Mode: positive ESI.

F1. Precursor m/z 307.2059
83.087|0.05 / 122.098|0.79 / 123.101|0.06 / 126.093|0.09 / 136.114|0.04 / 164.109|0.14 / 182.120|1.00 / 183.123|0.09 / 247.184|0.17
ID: Losses from the precursor: C2H4O2 to 247.184. Fragments with one fitting formula: 122.098 C8H12N+. No formula scored well. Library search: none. Retention 260 s.

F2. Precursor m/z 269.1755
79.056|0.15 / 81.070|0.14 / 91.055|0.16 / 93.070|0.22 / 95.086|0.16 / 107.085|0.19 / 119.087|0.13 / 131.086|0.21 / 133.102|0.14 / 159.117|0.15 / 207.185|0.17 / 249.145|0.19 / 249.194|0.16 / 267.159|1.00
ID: Ion formula probably C15H25O4+. Retention 267 s.

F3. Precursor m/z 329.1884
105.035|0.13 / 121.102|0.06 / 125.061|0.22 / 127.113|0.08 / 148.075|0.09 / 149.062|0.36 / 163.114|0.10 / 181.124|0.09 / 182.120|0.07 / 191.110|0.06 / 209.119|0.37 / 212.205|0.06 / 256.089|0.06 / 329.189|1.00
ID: Fragments with one fitting formula: 125.061 C7H9O2+, 121.102 C9H13+. Candidate ion formulas, none certain: C16H29N2O3S+, score 0.16. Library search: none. Retention 260 s.

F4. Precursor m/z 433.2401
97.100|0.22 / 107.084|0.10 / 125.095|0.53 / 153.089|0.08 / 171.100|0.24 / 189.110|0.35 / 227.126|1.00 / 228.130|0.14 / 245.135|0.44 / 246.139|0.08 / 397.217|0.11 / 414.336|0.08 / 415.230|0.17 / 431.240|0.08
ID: Ion formula probably C21H37O9+. Retention 292 s.
Fragment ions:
  97.100 C7H13+
  107.084 C8H11+
  125.095 C8H13O+
  153.089 C9H13O2+
  171.100 C9H15O3+
  189.110 C9H17O4+
  227.126 C12H19O4+
  245.135 C12H21O5+
  397.217 C21H33O7+ (loss of 2 H2O)
  415.230 C21H35O8+ (loss of H2O)

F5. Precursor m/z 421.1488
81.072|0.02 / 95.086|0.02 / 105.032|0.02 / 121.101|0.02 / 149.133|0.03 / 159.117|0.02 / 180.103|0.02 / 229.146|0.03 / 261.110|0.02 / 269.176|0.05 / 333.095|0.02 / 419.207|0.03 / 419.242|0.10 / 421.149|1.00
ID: Fragments with one fitting formula: 159.117 C12H15+, 149.133 C11H17+. No formula scored well. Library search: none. Retention 268 s.

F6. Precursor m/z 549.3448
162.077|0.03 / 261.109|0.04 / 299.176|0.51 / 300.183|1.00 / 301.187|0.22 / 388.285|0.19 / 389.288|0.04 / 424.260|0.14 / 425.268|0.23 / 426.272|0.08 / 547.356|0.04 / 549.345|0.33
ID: C32H45N4O4+; most likely C32H44N4O4 as [M+H]+. No structure assigned. Likely class: Tetrapyrroles and derivatives. This scan alone may not settle the call. Estimated probability 0.83. Retention 273 s.
Fragment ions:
  261.109 C15H17O4+
  388.285 C24H38NO3+
  425.268 C27H37O4+
  549.345 C32H45N4O4+ (precursor)

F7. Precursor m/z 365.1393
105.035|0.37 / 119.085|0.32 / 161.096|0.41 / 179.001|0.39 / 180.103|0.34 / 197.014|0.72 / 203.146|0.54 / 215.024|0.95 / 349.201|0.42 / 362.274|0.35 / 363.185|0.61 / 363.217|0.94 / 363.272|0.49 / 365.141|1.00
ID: No formula scored well. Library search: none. Retention 264 s.

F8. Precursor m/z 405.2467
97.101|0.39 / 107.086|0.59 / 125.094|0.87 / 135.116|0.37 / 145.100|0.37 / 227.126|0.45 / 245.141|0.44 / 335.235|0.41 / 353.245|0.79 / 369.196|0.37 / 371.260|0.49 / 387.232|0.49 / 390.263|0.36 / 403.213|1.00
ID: Ion formula C20H37O8+; adduct and structure open. This scan alone may not settle the call. Retention 282 s.

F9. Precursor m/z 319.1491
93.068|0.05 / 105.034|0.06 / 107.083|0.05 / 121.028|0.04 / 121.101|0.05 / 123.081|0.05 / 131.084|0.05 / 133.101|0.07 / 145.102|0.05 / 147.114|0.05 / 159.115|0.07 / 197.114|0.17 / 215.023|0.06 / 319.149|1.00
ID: Candidate ion formulas, none certain: C13H23N2O7+, score 0.22. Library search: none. Retention 305 s.

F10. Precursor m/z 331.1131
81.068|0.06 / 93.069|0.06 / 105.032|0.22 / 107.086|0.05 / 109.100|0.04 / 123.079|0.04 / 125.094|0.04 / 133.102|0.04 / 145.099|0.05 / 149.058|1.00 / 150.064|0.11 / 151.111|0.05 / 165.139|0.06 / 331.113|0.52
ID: C16H20NaO6+; most likely C16H20O6 as [M+Na]+. No structure assigned. Estimated probability 0.75. Retention 285 s.
Ranked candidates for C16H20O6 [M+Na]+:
  2-[2-(2-prop-2-enoyloxyethoxy)ethoxy]ethyl benzoate, C=CC(=O)OCCOCCOCCOC(=O)c1ccccc1: 0.09
  CCOC(=O)CC1(C2(c3ccccc3)OCCO2)OCCO1: 0.08
  not listed: 0.83
Fragment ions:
  93.069 C7H9+
  107.086 C8H11+
  133.102 C10H13+
  331.113 C16H20NaO6+ (precursor)

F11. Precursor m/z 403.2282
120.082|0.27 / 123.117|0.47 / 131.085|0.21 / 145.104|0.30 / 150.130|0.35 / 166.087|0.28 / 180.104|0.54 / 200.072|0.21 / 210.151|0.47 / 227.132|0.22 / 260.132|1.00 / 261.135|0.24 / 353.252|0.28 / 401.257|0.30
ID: Fragments with one fitting formula: 123.117 C9H15+. No formula scored well. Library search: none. Retention 262 s.

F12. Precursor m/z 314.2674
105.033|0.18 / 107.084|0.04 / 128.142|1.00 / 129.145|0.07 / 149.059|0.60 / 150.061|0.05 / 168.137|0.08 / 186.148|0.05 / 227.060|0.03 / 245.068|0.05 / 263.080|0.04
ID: Ion formula probably C18H36NO3+. This scan alone may not settle the call. Estimated probability 0.75. Retention 285 s.
Fragment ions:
  105.033 C7H5O+
  128.142 C8H18N+
  168.137 C10H18NO+
  186.148 C10H20NO2+

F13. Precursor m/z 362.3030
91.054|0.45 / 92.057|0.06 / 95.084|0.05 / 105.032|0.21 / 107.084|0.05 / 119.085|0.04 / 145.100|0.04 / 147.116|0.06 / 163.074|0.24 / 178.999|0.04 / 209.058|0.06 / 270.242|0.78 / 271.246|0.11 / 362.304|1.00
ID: Tentatively C[N+](C)(CCCCCCCCCCCCCC(=O)O)Cc1ccccc1 or a related isomer (C23H40NO2, [M]+). Estimated probability 0.52. Retention 313 s.
Ranked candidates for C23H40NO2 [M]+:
  C[N+](C)(CCCCCCCCCCCCCC(=O)O)Cc1ccccc1: 0.52
  Benzyl-(1-ethoxycarbonyl-undecyl)-dimethyl-ammonium, CCCCCCCCCCC(C(=O)OCC)[N+](C)(C)Cc1ccccc1: 0.03
  not listed: 0.45
Fragment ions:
  91.054 C7H7+
  95.084 C7H11+
  105.032 C7H5O+
  107.084 C8H11+
  119.085 C9H11+
  145.100 C11H13+
  147.116 C11H15+
  163.074 C10H11O2+
  270.242 C16H32NO2+ (loss of C7H8)
  362.304 C23H40NO2+ (precursor)

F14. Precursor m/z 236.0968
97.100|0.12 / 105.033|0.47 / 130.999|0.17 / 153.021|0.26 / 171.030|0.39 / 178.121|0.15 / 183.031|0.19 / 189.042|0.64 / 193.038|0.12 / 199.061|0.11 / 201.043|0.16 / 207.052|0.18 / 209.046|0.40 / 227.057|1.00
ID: Reads as calcium adduct ion (CaC11H18NO2+). Estimated probability 0.69. Retention 291 s.

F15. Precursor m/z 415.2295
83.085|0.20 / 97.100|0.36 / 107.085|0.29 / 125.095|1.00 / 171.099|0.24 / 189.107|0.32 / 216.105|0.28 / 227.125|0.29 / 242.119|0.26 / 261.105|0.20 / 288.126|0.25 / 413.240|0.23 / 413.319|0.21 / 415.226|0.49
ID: Ion formula probably C21H35O8+. This scan alone may not settle the call. Estimated probability 0.90. Retention 288 s.
Fragment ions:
  83.085 C6H11+
  97.100 C7H13+
  107.085 C8H11+
  125.095 C8H13O+
  227.125 C12H19O4+

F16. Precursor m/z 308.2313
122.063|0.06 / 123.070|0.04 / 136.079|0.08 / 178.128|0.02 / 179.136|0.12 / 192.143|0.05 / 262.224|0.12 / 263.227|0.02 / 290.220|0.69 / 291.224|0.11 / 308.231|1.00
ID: Losses from the precursor: H2O to 290.220, CH2O2 to 262.224. Candidate ion formulas, none certain: C17H30N3O2+, score 0.44. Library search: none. Retention 252 s.

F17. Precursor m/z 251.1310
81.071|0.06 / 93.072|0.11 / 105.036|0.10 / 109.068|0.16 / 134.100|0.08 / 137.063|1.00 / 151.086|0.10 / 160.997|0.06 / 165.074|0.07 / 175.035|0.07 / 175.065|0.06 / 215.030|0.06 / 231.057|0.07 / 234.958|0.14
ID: Fragments with one fitting formula: 81.071 C6H9+. Candidate ion formulas, none certain: C11H23O4S+, score 0.14. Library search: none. Retention 256 s.

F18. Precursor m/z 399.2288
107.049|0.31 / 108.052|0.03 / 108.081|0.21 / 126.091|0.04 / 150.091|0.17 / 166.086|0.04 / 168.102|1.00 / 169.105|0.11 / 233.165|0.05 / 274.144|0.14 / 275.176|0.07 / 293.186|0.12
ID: C23H31N2O4+; most likely C23H30N2O4 as [M+H]+. No structure assigned. Estimated probability 0.85. Retention 272 s.
Fragment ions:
  107.049 C7H7O+
  108.081 C7H10N+
  126.091 C7H12NO+
  150.091 C9H12NO+
  168.102 C9H14NO2+
  233.165 C14H21N2O+
  274.144 C16H20NO3+

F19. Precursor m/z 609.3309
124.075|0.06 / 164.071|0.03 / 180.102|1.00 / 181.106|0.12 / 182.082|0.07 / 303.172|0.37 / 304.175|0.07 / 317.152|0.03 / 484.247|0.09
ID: C33H45N4O7+; most likely C33H44N4O7 as [M+H]+. No structure assigned. Likely class: Tetrapyrroles and derivatives. This scan alone may not settle the call. Estimated probability 0.78. Retention 269 s.
Ranked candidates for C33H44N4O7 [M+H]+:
  CCC1=C(C)C(Cc2[nH]c(Cc3[nH]c(CC4NC(=O)C(C)=C4CCO)c(C)c3CCC(=O)O)c(CCC(=O)O)c2C)NC1=O: 0.22
  CC=C1C(=O)NC(Cc2[nH]c(Cc3[nH]c(=CC4NC(=O)C(C)C4CC)c(=CO)c3CCC(=O)O)c(CCC(=O)O)c2C)C1C: 0.03
  CCC1C(=O)NC(Cc2[nH]c(Cc3[nH]c(C=C4NC(=O)C(C)C4CC)c(C)c3CCC(=O)O)c(CCC(=O)O)c2C)C1=CO: 0.03
  not listed: 0.72
Fragment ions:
  124.075 C7H10NO+
  180.102 C10H14NO2+
  182.082 C9H12NO3+

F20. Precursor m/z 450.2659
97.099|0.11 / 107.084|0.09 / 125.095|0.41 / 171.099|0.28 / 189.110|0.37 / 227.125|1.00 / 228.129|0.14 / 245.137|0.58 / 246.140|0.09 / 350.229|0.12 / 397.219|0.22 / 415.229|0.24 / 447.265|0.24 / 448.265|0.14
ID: Ion formula probably C21H40NO9+. Retention 292 s.
Fragment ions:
  107.084 C8H11+
  125.095 C8H13O+
  171.099 C9H15O3+
  189.110 C9H17O4+
  227.125 C12H19O4+
  245.137 C12H21O5+
  397.219 C21H33O7+ (loss of 2 H2O + NH3)
  415.229 C21H35O8+ (loss of H2O + NH3)

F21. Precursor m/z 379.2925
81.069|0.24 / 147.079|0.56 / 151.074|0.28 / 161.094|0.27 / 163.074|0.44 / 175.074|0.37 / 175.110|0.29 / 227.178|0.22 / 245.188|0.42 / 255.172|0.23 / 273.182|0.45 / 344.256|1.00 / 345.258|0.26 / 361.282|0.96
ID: C22H39N2O3+; most likely C22H38N2O3 as [M+H]+. No structure assigned. Estimated probability 0.86. Retention 290 s.
Fragment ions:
  81.069 C6H9+
  147.079 C10H11O+
  151.074 C9H11O2+
  161.094 C11H13O+
  163.074 C10H11O2+
  175.074 C11H11O2+
  175.110 C12H15O+
  255.172 C13H23N2O3+
  344.256 C22H34NO2+ (loss of H2O + NH3)
  361.282 C22H37N2O2+ (loss of H2O)

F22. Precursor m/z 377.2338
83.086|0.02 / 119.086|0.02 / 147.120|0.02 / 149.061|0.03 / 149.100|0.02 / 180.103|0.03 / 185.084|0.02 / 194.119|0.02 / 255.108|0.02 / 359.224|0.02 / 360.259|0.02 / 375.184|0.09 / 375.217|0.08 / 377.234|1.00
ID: Ion formula probably C22H33O5+. Retention 263 s.

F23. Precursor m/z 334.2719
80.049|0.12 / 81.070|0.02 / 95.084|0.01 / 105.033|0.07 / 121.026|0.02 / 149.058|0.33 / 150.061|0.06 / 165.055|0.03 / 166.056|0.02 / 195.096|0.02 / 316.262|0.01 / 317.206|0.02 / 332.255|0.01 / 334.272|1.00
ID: Ion formula probably C21H36NO2+. This scan alone may not settle the call. Estimated probability 0.79. Retention 313 s.
Fragment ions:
  80.049 C5H6N+
  81.070 C6H9+
  95.084 C7H11+
  105.033 C7H5O+
  121.026 C7H5O2+
  149.058 C9H9O2+
  334.272 C21H36NO2+ (precursor)

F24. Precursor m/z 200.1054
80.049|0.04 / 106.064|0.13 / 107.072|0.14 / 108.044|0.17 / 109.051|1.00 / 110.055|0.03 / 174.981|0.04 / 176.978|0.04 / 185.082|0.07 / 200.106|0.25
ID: Tentatively 3-(4-methylanilino)phenol, Cc1ccc(Nc2cccc(O)c2)cc1 or a related isomer (C13H13NO, [M+H]+). Likely class: Benzene and substituted derivatives. Estimated probability 0.50. Retention 303 s.
Fragment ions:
  80.049 C5H6N+
  106.064 C7H8N+ (loss of C6H6O)
  108.044 C6H6NO+ (loss of C7H8)
  200.106 C13H14NO+ (precursor)

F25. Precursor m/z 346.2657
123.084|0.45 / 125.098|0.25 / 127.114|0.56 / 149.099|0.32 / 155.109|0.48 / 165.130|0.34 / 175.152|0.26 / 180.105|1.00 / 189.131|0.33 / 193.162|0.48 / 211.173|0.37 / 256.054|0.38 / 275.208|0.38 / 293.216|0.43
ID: No formula scored well. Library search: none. Retention 257 s.

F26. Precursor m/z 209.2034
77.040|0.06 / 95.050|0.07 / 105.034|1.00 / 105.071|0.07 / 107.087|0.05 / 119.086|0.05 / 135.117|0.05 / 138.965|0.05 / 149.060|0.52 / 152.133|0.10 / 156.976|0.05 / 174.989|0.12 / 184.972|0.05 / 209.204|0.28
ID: Ion formula C13H25N2+; adduct and structure open. This scan alone may not settle the call. Much of the strong signal is not assigned to this ion. Retention 263 s.

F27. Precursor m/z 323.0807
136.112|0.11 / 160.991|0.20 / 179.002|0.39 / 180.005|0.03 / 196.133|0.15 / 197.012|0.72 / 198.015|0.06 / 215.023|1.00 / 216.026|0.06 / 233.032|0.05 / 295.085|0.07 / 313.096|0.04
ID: Likely metal adduct ion. Estimated probability 0.58. Retention 274 s.

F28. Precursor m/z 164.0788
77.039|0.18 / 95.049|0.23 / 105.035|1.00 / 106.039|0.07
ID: Ion formula C10H11O2+; adduct and structure open. What was isolated is the M+1 isotope of that ion. Estimated probability 0.97. Retention 270 s.

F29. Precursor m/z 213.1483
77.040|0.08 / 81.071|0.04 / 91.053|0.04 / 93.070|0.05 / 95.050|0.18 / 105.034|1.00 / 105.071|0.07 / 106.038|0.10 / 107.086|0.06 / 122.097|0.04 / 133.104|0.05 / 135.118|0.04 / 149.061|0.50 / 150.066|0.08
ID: Ion formula probably C12H21O3+. This scan alone may not settle the call. Estimated probability 0.79. Retention 262 s.
Fragment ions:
  77.040 C6H5+
  91.053 C7H7+
  93.070 C7H9+
  95.050 C6H7O+
  105.034 C7H5O+
  105.071 C8H9+
  107.086 C8H11+

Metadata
Organism or sample type: Homo sapiens
Acquired on: impact
Sample metadata: material: Urine; method: C18 RP-UHPLC, positive mode, Bruker Maxis Impact
Project: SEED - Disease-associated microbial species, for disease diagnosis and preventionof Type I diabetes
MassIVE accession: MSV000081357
